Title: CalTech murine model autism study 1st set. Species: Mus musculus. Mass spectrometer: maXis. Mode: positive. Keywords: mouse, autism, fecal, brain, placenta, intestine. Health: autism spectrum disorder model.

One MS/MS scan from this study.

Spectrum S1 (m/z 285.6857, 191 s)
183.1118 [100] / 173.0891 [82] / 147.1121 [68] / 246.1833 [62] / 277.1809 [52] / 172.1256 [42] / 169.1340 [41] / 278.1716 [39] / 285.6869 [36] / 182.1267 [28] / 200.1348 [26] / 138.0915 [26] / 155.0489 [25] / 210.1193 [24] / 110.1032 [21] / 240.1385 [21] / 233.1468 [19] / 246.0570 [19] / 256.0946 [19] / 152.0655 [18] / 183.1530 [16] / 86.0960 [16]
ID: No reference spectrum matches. No formula scored well.
